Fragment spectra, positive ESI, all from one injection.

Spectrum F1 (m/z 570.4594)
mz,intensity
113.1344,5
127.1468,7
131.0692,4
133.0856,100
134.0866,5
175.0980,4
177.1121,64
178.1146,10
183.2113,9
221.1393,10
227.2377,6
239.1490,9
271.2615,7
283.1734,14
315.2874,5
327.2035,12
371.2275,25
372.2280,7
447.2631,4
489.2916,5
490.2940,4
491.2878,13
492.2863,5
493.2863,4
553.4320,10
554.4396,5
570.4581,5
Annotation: C29H64NO9+; most likely C29H60O9 as [M+NH4]+. No structure assigned. Class: Organooxygen compounds. (p = 0.89). Observed at 9.2 min.
Chance of each structure for C29H60O9 [M+NH4]+: CCCCCCCCCCCC(C)OCCOCCOCCOCCOCCOCCOCCOCCO (27%); CCCCCCCCCCCCCOCCOCCOCCOCCOCCOCCOCCOCCO (18%); other (55%)
Assigned peaks: m/z 570.4581 C29H64NO9+ precursor; m/z 553.4320 C29H61O9+ (NH3 lost); m/z 371.2275 C16H35O9+; m/z 327.2035 C14H31O8+; m/z 283.1734 C12H27O7+; m/z 271.2615 C17H35O2+; m/z 239.1490 C10H23O6+; m/z 227.2377 C15H31O+; m/z 221.1393 C10H21O5+; m/z 183.2113 C13H27+; m/z 177.1121 C8H17O4+; m/z 133.0856 C6H13O3+; m/z 131.0692 C6H11O3+; m/z 127.1468 C9H19+

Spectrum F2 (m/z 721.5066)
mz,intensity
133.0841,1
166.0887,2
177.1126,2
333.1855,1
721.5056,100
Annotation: Tentative composition C36H74NaO12+. Another ion of the same compound would help confirm this. Observed at 9.5 min.

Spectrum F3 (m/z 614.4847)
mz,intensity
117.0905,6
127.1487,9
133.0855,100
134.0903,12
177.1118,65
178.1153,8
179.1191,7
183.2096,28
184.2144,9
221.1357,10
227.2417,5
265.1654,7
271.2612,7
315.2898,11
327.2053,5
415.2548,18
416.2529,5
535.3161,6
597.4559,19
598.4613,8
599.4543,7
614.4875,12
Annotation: [M+NH4]+ of C31H64O10; a weak lead is CCCCCCCCCCCCCOCCOCCOCCOCCOCCOCCOCCOCCOCCO or something close to it. (p = 0.50). Observed at 9.2 min.
Chance of each structure for C31H64O10 [M+NH4]+: CCCCCCCCCCCCCOCCOCCOCCOCCOCCOCCOCCOCCOCCO (37%); CC(C)CCCCCCCCCCOCCOCCOCCOCCOCCOCCOCCOCCOCCO (6%); CCCCCCCCCCC(C)COCCOCCOCCOCCOCCOCCOCCOCCOCCO (4%); other (53%)
Assigned peaks: m/z 614.4875 C31H68NO10+ precursor; m/z 597.4559 C31H65O10+ (NH3 lost); m/z 416.2529 C17H38NO10+; m/z 415.2548 C18H39O10+; m/z 315.2898 C19H39O3+; m/z 271.2612 C17H35O2+; m/z 265.1654 C12H25O6+; m/z 221.1357 C10H21O5+; m/z 183.2096 C13H27+; m/z 177.1118 C8H17O4+; m/z 133.0855 C6H13O3+; m/z 127.1487 C9H19+; m/z 117.0905 C6H13O2+

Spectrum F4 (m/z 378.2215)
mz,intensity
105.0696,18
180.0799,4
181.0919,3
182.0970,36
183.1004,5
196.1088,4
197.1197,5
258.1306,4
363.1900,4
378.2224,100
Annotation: Tentatively 4-(1-phenylethyl)-N-[4-(1-phenylethyl)phenyl]aniline, CC(c1ccccc1)c1ccc(Nc2ccc(C(C)c3ccccc3)cc2)cc1 (C28H27N, [M+H]+). (p = 0.67). Observed at 10.0 min.
Chance of each structure for C28H27N [M+H]+: 4-(1-phenylethyl)-N-[4-(1-phenylethyl)phenyl]aniline, CC(c1ccccc1)c1ccc(Nc2ccc(C(C)c3ccccc3)cc2)cc1 (67%); other (33%)
Assigned peaks: m/z 378.2224 C28H28N+ precursor; m/z 258.1306 C19H16N+; m/z 182.0970 C13H12N+; m/z 180.0799 C13H10N+; m/z 105.0696 C8H9+

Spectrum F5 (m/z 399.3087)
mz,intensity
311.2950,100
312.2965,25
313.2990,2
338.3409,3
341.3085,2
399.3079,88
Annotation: [M+Na]+ of C21H44O5; a weak lead is 2-[2-[2-(2-tridecan-7-yloxyethoxy)ethoxy]ethoxy]ethanol, CCCCCCC(CCCCCC)OCCOCCOCCOCCO or something close to it. Class: Organooxygen compounds. Another ion of the same compound would help confirm this. (p = 0.51). Observed at 9.1 min.
Assigned peaks: m/z 399.3079 C21H44NaO5+ precursor; m/z 311.2950 C20H39O2+ (CH5NaO3 lost)

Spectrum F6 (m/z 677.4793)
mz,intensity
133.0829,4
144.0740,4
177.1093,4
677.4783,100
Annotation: Tentative composition C34H70NaO11+. Another ion of the same compound would help confirm this. Observed at 9.6 min.

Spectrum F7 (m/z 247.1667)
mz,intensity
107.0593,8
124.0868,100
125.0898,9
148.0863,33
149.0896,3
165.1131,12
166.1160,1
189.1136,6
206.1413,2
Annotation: Tentative composition C12H19N6+. (p = 0.74). Observed at 14.2 min.
Assigned peaks: m/z 189.1136 C10H13N4+ (C2H6N2 lost); m/z 165.1131 C8H13N4+ (C4H6N2 lost); m/z 148.0863 C8H10N3+ (C4H9N3 lost); m/z 124.0868 C6H10N3+; m/z 107.0593 C6H7N2+

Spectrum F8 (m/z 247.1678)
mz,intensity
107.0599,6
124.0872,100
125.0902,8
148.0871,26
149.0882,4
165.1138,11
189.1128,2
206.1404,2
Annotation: Tentative composition C12H19N6+. (p = 0.74). Observed at 14.3 min.
Assigned peaks: m/z 165.1138 C8H13N4+ (C4H6N2 lost); m/z 148.0871 C8H10N3+ (C4H9N3 lost); m/z 124.0872 C6H10N3+; m/z 107.0599 C6H7N2+

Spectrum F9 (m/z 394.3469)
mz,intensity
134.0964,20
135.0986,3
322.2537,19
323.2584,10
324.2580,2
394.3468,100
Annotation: [M+H]+ of C28H43N, probably DODPA, CC(C)(C)CC(C)(C)c1ccc(Nc2ccc(C(C)(C)CC(C)(C)C)cc2)cc1. (p = 0.71). Observed at 12.0 min.
Chance of each structure for C28H43N [M+H]+: DODPA, CC(C)(C)CC(C)(C)c1ccc(Nc2ccc(C(C)(C)CC(C)(C)C)cc2)cc1 (71%); CCCCCC(C)(C)c1ccc(Nc2ccc(C(C)(C)CCCCC)cc2)cc1 (12%); CCC(C)(C)C(C)(C)c1ccc(Nc2ccc(C(C)(C)C(C)(C)CC)cc2)cc1 (4%); other (13%)
Assigned peaks: m/z 394.3468 C28H44N+ precursor; m/z 322.2537 C23H32N+ (*C(C)(C)c1ccc(Nc2ccc(C(C)(C)CC(C)(C)C)cc2)cc1); m/z 134.0964 C9H12N+

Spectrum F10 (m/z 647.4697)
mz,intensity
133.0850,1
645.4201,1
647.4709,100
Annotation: C33H68NaO10+; most likely C33H68O10 as [M+Na]+. No structure assigned. This scan alone may not settle the call. (p = 0.72). Observed at 10.0 min.
Chance of each structure for C33H68O10 [M+Na]+: CCCCCCCCCCCCCCCOCCOCCOCCOCCOCCOCCOCCOCCOCCO (17%); CCCCCCCCCCCCOCC(C)OCC(C)OCC(C)OCCOCCOCCOCCOCCOCCO (7%); CCCCCCCCCCCCCOCCOCCOCCOCCOCCOCCOCCOCCOCCOCC (6%); other (70%)
Assigned peaks: m/z 647.4709 C33H68NaO10+ precursor; m/z 133.0850 C6H13O3+

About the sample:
Organism listed for the study: Homo sapiens
Mass spectrometer: maXis
Preparation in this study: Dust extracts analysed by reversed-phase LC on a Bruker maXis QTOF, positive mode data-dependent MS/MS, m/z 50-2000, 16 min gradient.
Health: no asthma
Material: child mattress dust
Study: Mattress Dust
